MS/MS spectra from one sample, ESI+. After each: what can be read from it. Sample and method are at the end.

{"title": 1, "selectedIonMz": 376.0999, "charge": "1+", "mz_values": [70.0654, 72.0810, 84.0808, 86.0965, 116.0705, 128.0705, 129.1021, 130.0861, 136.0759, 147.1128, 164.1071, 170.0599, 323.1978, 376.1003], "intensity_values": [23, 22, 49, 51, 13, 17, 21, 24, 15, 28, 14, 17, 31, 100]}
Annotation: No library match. No confident formula. Low-mass fragments fit 116.0705 C5H10NO2+, 86.0965 C5H12N+, 84.0808 C5H10N+, 72.0810 C4H10N+, 70.0654 C4H8N+. Commonly read as 86.0965 (leucine or isoleucine immonium), 84.0808 (lysine or pipecolate immonium), 70.0654 (proline immonium), though other structures fit. Eluted at 105 s.

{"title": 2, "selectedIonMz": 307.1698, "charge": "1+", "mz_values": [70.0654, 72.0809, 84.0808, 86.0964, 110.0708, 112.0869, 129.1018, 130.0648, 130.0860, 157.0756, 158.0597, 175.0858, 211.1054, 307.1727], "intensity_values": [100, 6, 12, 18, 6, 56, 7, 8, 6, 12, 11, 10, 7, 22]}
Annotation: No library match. No confident formula. Low-mass fragments fit 157.0756 C10H9N2+, 130.0648 C9H8N+, 86.0964 C5H12N+, 84.0808 C5H10N+, 72.0809 C4H10N+, 70.0654 C4H8N+. Commonly read as 86.0964 (leucine or isoleucine immonium), 70.0654 (proline immonium), though other structures fit. Eluted at 105 s.

{"title": 3, "selectedIonMz": 211.0603, "charge": "1+", "mz_values": [70.0653, 84.0808, 88.9525, 95.0490, 123.0440, 133.1010, 140.0467, 149.0596, 151.0388, 155.0701, 168.0765, 179.0338, 180.0378, 211.0600], "intensity_values": [9, 7, 8, 45, 71, 6, 8, 11, 18, 11, 14, 100, 16, 94], "annotation": ["", "", "", "C6H7O+ loss of C4H4O4", "C7H7O2+ loss of C3H4O3", "", "", "C9H9O2+ loss of CH2O3", "C8H7O3+ loss of C2H4O2", "C8H11O3+ loss of C2O2", "", "C9H7O4+ loss of CH4O", "", "C10H11O5+ precursor"]}
Annotation: Tentative composition C10H11O5+. (p = 0.70). Eluted at 105 s.

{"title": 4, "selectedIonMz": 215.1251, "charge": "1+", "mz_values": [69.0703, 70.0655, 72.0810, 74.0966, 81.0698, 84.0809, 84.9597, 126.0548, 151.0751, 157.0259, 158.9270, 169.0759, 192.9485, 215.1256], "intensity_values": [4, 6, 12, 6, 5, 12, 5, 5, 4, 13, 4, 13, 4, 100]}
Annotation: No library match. No confident formula. Low-mass fragments fit 84.0809 C5H10N+, 74.0966 C4H12N+, 72.0810 C4H10N+, 70.0655 C4H8N+. Commonly read as 84.0809 (lysine or pipecolate immonium), 70.0655 (proline immonium), though other structures fit. Eluted at 106 s.

{"title": 5, "selectedIonMz": 332.2173, "charge": "1+", "mz_values": [70.0654, 72.0810, 74.0602, 84.0444, 84.0809, 86.0965, 101.0709, 128.1071, 129.1021, 149.0596, 173.1284, 174.1320, 187.1438, 201.1231], "intensity_values": [3, 17, 7, 3, 4, 6, 13, 6, 6, 8, 100, 11, 3, 28], "annotation": ["", "C4H10N+", "C3H8NO+", "", "", "C5H12N+", "C4H9N2O+", "C7H14NO+", "C6H13N2O+", "C9H9O2+ loss of C6H21N3O3", "C8H17N2O2+ loss of C7H13NO3", "", "", "C9H17N2O3+ loss of C6H13NO2"]}
Annotation: Ion C15H30N3O5+, likely [M+H]+ of C15H29N3O5; structure open. Class: Carboxylic acids and derivatives. (p = 0.98). Eluted at 106 s.
Structure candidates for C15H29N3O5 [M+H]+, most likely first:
Thr-Val-Leu, CC(C)CC(NC(=O)C(NC(=O)C(N)C(C)O)C(C)C)C(=O)O 21%
Thr-Val-Ile, CCC(C)C(NC(=O)C(NC(=O)C(N)C(C)O)C(C)C)C(=O)O 9%
not listed 70%

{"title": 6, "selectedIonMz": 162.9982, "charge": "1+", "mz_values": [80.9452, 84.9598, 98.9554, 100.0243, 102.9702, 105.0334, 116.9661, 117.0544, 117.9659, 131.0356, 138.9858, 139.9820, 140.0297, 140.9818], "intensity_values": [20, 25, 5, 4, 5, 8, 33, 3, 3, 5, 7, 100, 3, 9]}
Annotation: Likely inorganic or metal-containing ion. (p = 0.80). Eluted at 107 s.

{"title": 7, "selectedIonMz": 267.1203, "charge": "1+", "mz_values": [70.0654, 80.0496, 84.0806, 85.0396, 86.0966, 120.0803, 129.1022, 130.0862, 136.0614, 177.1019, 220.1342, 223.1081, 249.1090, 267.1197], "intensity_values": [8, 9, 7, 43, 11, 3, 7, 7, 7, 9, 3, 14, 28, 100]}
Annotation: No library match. No confident formula. Mass differences fit H2O to 249.1090. Low-mass fragments fit 120.0803 C8H10N+, 86.0966 C5H12N+, 85.0396 C3H5N2O+, 84.0806 C5H10N+, 80.0496 C5H6N+, 70.0654 C4H8N+. Commonly read as 86.0966 (leucine or isoleucine immonium), 84.0806 (lysine or pipecolate immonium), 70.0654 (proline immonium), though other structures fit. Eluted at 107 s.

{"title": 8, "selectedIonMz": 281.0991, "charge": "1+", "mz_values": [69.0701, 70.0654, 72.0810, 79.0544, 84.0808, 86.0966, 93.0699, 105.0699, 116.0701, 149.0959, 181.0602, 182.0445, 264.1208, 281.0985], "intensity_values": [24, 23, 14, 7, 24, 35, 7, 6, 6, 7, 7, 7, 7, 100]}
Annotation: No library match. No confident formula. Low-mass fragments fit 116.0701 C5H10NO2+, 105.0699 C8H9+, 93.0699 C7H9+, 86.0966 C5H12N+, 84.0808 C5H10N+, 79.0544 C6H7+, 72.0810 C4H10N+, 70.0654 C4H8N+, 69.0701 C5H9+. Commonly read as 86.0966 (leucine or isoleucine immonium), 84.0808 (lysine or pipecolate immonium), 70.0654 (proline immonium), though other structures fit. Eluted at 107 s.

{"title": 9, "selectedIonMz": 366.2083, "charge": "1+", "mz_values": [70.0653, 72.0809, 84.0808, 86.0965, 120.0806, 129.1021, 130.0860, 143.1180, 157.1340, 182.0808, 238.1436, 254.1107, 281.1490, 350.1335], "intensity_values": [31, 22, 56, 100, 18, 18, 25, 15, 37, 56, 14, 15, 90, 20], "annotation": ["C4H8N+", "C4H10N+", "C5H10N+", "C5H12N+", "C8H10N+", "", "C6H12NO2+", "", "", "C9H12NO3+ loss of C5H21NaO5", "C13H20NO3+ loss of CH13NaO5", "", "", ""]}
Annotation: Tentative composition C14H33NNaO8+. This ion alone may not settle the call. (p = 0.81). Eluted at 107 s.

{"title": 10, "selectedIonMz": 310.1747, "charge": "1+", "mz_values": [70.0654, 72.0810, 84.0809, 86.0964, 100.0756, 101.0789, 110.0710, 154.0839, 156.0765, 197.0895, 264.1702, 265.1772, 288.1807, 310.1745], "intensity_values": [5, 6, 6, 9, 100, 5, 6, 4, 6, 17, 7, 12, 8, 82], "annotation": ["C4H8N+", "C4H10N+", "C5H10N+", "C5H12N+", "C5H10NO+", "", "C5H8N3+", "C6H13NNaO2+ loss of C7H12N2O2", "C6H10N3O2+ loss of C7H15NaO2", "C7H14N2NaO3+ loss of C6H11NO", "", "", "", "C13H25N3NaO4+ precursor"]}
Annotation: Tentative composition C13H25N3NaO4+. (p = 0.59). Eluted at 108 s.

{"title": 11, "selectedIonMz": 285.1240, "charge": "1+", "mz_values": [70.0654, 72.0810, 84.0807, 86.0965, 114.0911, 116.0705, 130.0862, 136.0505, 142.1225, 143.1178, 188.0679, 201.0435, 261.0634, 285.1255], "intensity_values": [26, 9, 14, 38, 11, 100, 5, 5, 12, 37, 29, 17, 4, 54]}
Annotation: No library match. Tentative formulas, best first: C16H17N2O3+ (79% of fragment height). Low-mass fragments fit 116.0705 C5H10NO2+, 86.0965 C5H12N+, 84.0807 C5H10N+, 72.0810 C4H10N+, 70.0654 C4H8N+. Commonly read as 86.0965 (leucine or isoleucine immonium), 70.0654 (proline immonium), though other structures fit. Eluted at 108 s.

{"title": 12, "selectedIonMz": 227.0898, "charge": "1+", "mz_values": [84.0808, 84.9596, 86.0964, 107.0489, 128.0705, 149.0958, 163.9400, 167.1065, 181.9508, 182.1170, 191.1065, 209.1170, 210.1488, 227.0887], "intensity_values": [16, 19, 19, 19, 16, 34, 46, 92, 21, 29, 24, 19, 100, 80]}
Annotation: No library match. No confident formula. Low-mass fragments fit 84.0808 C5H10N+. Commonly read as 84.0808 (lysine or pipecolate immonium), though other structures fit. Eluted at 109 s.

{"title": 13, "selectedIonMz": 460.2742, "charge": "1+", "mz_values": [70.0653, 72.0810, 74.0604, 84.0444, 84.0807, 86.0965, 102.0548, 116.0705, 129.1022, 132.1016, 201.1230, 215.1384, 233.1513, 243.1340], "intensity_values": [43, 53, 9, 9, 20, 100, 9, 16, 16, 9, 7, 9, 11, 8], "annotation": ["C4H8N+", "C4H10N+", "C3H8NO+", "C4H6NO+", "C5H10N+", "C5H12N+", "C4H8NO2+", "C5H10NO2+", "C6H13N2O+", "C6H14NO2+", "C9H17N2O3+", "C10H19N2O3+", "", "C11H19N2O4+"]}
Annotation: Ion C20H38N5O7+, likely [M+H]+ of C20H37N5O7; structure open. A better scan would help confirm this. (p = 0.89). Eluted at 109 s.

{"title": 14, "selectedIonMz": 324.1911, "charge": "1+", "mz_values": [70.0654, 72.0810, 84.0809, 86.0964, 110.0712, 116.0706, 129.1021, 136.0755, 154.0834, 190.0475, 211.1049, 225.1193, 236.1763, 324.1888], "intensity_values": [32, 20, 28, 44, 14, 16, 16, 8, 8, 6, 34, 6, 6, 100], "annotation": ["C4H8N+", "C4H10N+", "C5H10N+", "C5H12N+", "C5H8N3+", "C5H10NO2+", "C6H13N2O+ loss of C8H14NNaO3", "C8H10NO+ loss of C6H17N2NaO3", "", "", "C8H16N2NaO3+ loss of C6H11NO", "C9H18N2NaO3+ loss of C5H9NO", "C13H22N3O+ loss of CH5NaO3", "C14H27N3NaO4+ precursor"]}
Annotation: Ion C14H27N3NaO4+, likely [M+Na]+ of C14H27N3O4; structure open. (p = 0.78). Eluted at 110 s.

{"title": 15, "selectedIonMz": 444.2808, "charge": "1+", "mz_values": [70.0654, 72.0810, 84.0806, 86.0964, 87.0548, 110.0710, 116.0706, 129.1024, 136.0756, 140.0680, 171.1493, 215.1394, 216.0983, 229.1168], "intensity_values": [71, 100, 20, 86, 7, 7, 17, 14, 7, 21, 22, 7, 8, 14], "annotation": ["C4H8N+", "C4H10N+", "C5H10N+", "C5H12N+", "C3H7N2O+", "C5H8N3+", "C5H10NO2+", "C6H13N2O+", "C8H10NO+", "", "C9H19N2O+", "C10H19N2O3+", "C8H14N3O4+", ""]}
Annotation: Tentative composition C20H38N5O6+. (p = 0.50). Eluted at 110 s.

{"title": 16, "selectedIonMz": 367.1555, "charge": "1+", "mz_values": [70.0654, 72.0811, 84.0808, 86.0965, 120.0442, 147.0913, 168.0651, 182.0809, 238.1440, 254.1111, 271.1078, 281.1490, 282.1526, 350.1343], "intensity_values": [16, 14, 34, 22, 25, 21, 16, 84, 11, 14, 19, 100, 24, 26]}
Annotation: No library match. No confident formula. Low-mass fragments fit 147.0913 C9H11N2+, 86.0965 C5H12N+, 84.0808 C5H10N+, 72.0811 C4H10N+, 70.0654 C4H8N+. Commonly read as 86.0965 (leucine or isoleucine immonium), 84.0808 (lysine or pipecolate immonium), 70.0654 (proline immonium), though other structures fit. Eluted at 111 s.

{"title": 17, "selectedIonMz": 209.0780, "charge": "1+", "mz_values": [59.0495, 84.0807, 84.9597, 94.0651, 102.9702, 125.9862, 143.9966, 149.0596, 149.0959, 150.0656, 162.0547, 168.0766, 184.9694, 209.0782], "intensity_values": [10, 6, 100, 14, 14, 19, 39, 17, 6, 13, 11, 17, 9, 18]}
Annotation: Ion formula C9H14NaO4+; adduct and structure open. This ion alone may not settle the call. Some main peaks are unassigned, so the spectrum may be mixed. Eluted at 111 s.

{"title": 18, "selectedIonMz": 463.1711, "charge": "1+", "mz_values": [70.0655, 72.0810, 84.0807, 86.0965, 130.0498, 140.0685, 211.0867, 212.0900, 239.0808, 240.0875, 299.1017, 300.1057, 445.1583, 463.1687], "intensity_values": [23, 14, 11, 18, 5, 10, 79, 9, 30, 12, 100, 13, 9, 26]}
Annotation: Likely metal adduct ion. (p = 0.65). Eluted at 112 s.

{"title": 19, "selectedIonMz": 328.2230, "charge": "1+", "mz_values": [70.0654, 72.0809, 84.0809, 86.0964, 89.0596, 116.0705, 123.0438, 129.1022, 183.1487, 185.1643, 211.1440, 215.1391, 229.1543, 310.1605], "intensity_values": [100, 35, 13, 50, 12, 50, 15, 10, 14, 22, 8, 42, 42, 10], "annotation": ["C4H8N+", "C4H10N+", "C5H10N+", "C5H12N+", "", "C5H10NO2+", "C7H7O2+", "C6H13N2O+ loss of C10H17NO3", "C10H19N2O+ loss of C6H11NO3", "C10H21N2O+ loss of C6H9NO3", "C11H19N2O2+ loss of C5H11NO2", "C10H19N2O3+ loss of C6H11NO", "C11H21N2O3+ loss of C5H9NO", ""]}
Annotation: Tentatively Leu-Val-Pro, CC(C)CC(N)C(=O)NC(C(=O)N1CCCC1C(=O)O)C(C)C or a related isomer (C16H29N3O4, [M+H]+). Class: Carboxylic acids and derivatives. (p = 0.51). Eluted at 112 s.
Structure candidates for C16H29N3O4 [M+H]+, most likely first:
Ile-Val-Pro, CCC(C)C(N)C(=O)NC(C(=O)N1CCCC1C(=O)O)C(C)C 14%
Leu-Val-Pro, CC(C)CC(N)C(=O)NC(C(=O)N1CCCC1C(=O)O)C(C)C 6%
Val-Ile-Pro, CCC(C)C(NC(=O)C(N)C(C)C)C(=O)N1CCCC1C(=O)O 6%
not listed 74%

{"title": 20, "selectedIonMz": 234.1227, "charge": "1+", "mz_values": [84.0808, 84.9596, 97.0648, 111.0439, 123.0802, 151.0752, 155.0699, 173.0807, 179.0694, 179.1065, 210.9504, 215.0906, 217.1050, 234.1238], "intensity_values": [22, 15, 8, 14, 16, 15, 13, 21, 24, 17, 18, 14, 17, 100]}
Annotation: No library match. No confident formula. Low-mass fragments fit 84.0808 C5H10N+. Commonly read as 84.0808 (lysine or pipecolate immonium), though other structures fit. Eluted at 113 s.

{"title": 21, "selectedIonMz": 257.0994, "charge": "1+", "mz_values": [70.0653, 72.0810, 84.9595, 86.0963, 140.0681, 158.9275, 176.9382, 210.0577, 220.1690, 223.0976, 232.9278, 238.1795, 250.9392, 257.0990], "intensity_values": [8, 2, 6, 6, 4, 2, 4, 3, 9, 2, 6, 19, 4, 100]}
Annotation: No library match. No confident formula. Low-mass fragments fit 86.0963 C5H12N+, 72.0810 C4H10N+, 70.0653 C4H8N+. Commonly read as 86.0963 (leucine or isoleucine immonium), 70.0653 (proline immonium), though other structures fit. Eluted at 113 s.

{"title": 22, "selectedIonMz": 354.2007, "charge": "1+", "mz_values": [70.0655, 72.0810, 84.0446, 84.0810, 86.0964, 110.0711, 116.0706, 120.0806, 129.1020, 213.1239, 308.1962, 308.8976, 309.1990, 354.2020], "intensity_values": [26, 15, 4, 19, 32, 14, 6, 13, 5, 4, 68, 4, 16, 100], "annotation": ["C4H8N+", "C4H10N+", "C4H6NO+", "C5H10N+", "C5H12N+", "C5H8N3+", "C5H10NO2+", "C8H10N+", "C6H13N2O+", "", "C14H27N3NaO3+ loss of CH2O2", "", "", "C15H29N3NaO5+ precursor"]}
Annotation: Ion C15H29N3NaO5+, likely [M+Na]+ of C15H29N3O5; structure open. A better scan would help confirm this. (p = 0.88). Eluted at 113 s.

{"title": 23, "selectedIonMz": 296.1579, "charge": "1+", "mz_values": [70.0654, 81.0699, 84.0807, 86.0965, 110.0710, 116.0706, 134.0961, 162.1024, 197.1283, 204.9338, 214.9167, 232.9282, 250.9390, 296.1585], "intensity_values": [12, 7, 13, 12, 8, 7, 27, 18, 9, 7, 7, 29, 16, 100], "annotation": ["C4H8N+", "C6H9+", "C5H10N+", "C5H12N+", "C5H8N3+ loss of C9H14O4", "C5H10NO2+ loss of C9H12N2O2", "C9H12N+ loss of C5H10N2O4", "C9H12N3+ loss of C5H10O4", "C10H17N2O2+ loss of C4H5NO2", "", "", "", "", "C14H22N3O4+ precursor"]}
Annotation: Tentative composition C14H22N3O4+. A better scan would help confirm this. (p = 0.86). Eluted at 113 s.
Structure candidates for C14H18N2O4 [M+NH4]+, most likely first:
tyrosyl-proline, NC(Cc1ccc(O)cc1)C(=O)N1CCCC1C(=O)O 12%
prolyltyrosine, O=C(O)C(Cc1ccc(O)cc1)NC(=O)C1CCCN1 4%
not listed 84%

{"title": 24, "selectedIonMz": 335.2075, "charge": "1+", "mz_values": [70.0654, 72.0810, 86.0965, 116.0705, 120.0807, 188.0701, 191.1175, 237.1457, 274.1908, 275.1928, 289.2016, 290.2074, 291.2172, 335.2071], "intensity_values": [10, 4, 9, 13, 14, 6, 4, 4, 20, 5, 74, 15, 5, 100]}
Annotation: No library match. Tentative formulas, best first: C17H27N4O3+ (89% of fragment height). Mass differences fit CH2O2 to 289.2016. Low-mass fragments fit 120.0807 C8H10N+, 116.0705 C5H10NO2+, 86.0965 C5H12N+, 72.0810 C4H10N+, 70.0654 C4H8N+. Commonly read as 120.0807 (phenylalanine immonium), though other structures fit. Eluted at 113 s.

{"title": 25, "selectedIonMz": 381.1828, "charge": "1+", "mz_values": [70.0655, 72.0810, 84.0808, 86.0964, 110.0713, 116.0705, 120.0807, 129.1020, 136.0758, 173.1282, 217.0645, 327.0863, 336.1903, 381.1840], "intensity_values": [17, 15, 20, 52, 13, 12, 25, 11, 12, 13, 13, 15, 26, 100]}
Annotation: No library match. No confident formula. Low-mass fragments fit 120.0807 C8H10N+, 116.0705 C5H10NO2+, 86.0964 C5H12N+, 84.0808 C5H10N+, 72.0810 C4H10N+, 70.0655 C4H8N+. Commonly read as 120.0807 (phenylalanine immonium), 86.0964 (leucine or isoleucine immonium), 84.0808 (lysine or pipecolate immonium), though other structures fit. Eluted at 114 s.

{"title": 26, "selectedIonMz": 304.1748, "charge": "1+", "mz_values": [70.0654, 72.0446, 72.0810, 84.0809, 86.0964, 112.0865, 118.0497, 119.0537, 188.0704, 205.0972, 258.1695, 304.1754], "intensity_values": [8, 24, 17, 5, 7, 3, 100, 5, 10, 8, 5, 11], "annotation": ["C4H8N+", "C3H6NO+", "C4H10N+", "C5H10N+", "C5H12N+", "", "C4H8NO3+ loss of C10H18O3", "", "C11H10NO2+ loss of C3H16O4", "", "C13H24NO4+ loss of CH2O2", "C14H26NO6+ precursor"]}
Annotation: Tentative composition C14H26NO6+. (p = 0.62). Eluted at 115 s.
Structure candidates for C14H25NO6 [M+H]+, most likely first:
CC(C)(C)OC(=O)CN(CC(=O)O)CC(=O)OC(C)(C)C 23%
not listed 77%

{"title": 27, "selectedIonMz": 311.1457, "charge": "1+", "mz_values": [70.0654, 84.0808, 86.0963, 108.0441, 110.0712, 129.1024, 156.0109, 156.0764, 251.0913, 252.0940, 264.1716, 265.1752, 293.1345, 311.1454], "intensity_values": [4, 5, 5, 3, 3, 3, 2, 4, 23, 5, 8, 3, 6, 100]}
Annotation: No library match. No confident formula. Mass differences fit H2O to 293.1345. Low-mass fragments fit 86.0963 C5H12N+, 84.0808 C5H10N+, 70.0654 C4H8N+. Commonly read as 86.0963 (leucine or isoleucine immonium), 84.0808 (lysine or pipecolate immonium), 70.0654 (proline immonium), though other structures fit. Eluted at 115 s.

{"title": 28, "selectedIonMz": 289.1174, "charge": "1+", "mz_values": [70.0654, 72.0810, 86.0964, 90.9764, 170.0963, 180.0808, 188.0700, 210.0909, 216.1019, 227.0848, 245.0949, 272.0913, 272.1845, 289.1198], "intensity_values": [19, 37, 28, 17, 59, 18, 18, 17, 100, 21, 16, 49, 27, 24], "annotation": ["C4H8N+", "C4H10N+", "C5H12N+", "", "C12H12N+ loss of C3H5NO4", "C13H10N+ loss of C2H7NO4", "C11H10NO2+ loss of C4H7NO2", "C14H12NO+ loss of CH5NO3", "C13H14NO2+ loss of C2H3NO2", "", "", "C15H14NO4+ loss of NH3", "", "C15H17N2O4+ precursor"]}
Annotation: Ion C15H17N2O4+, likely [M+H]+ of C15H16N2O4; structure open. (p = 0.86). Eluted at 115 s.
Structure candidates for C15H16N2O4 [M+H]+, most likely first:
O=C(O)CCC1NC(C(=O)O)Cc2c1[nH]c1ccccc21 26%
not listed 74%

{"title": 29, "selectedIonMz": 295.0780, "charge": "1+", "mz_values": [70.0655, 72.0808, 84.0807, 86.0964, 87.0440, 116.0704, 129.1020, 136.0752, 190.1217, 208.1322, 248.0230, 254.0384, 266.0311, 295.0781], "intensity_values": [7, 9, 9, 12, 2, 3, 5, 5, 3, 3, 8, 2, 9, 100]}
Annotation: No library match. No confident formula. Low-mass fragments fit 116.0704 C5H10NO2+, 87.0440 C4H7O2+, 86.0964 C5H12N+, 84.0807 C5H10N+, 72.0808 C4H10N+, 70.0655 C4H8N+. Commonly read as 86.0964 (leucine or isoleucine immonium), 84.0807 (lysine or pipecolate immonium), 70.0655 (proline immonium), though other structures fit. Eluted at 116 s.

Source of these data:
Species: Mus musculus
MS platform: Q Exactive
This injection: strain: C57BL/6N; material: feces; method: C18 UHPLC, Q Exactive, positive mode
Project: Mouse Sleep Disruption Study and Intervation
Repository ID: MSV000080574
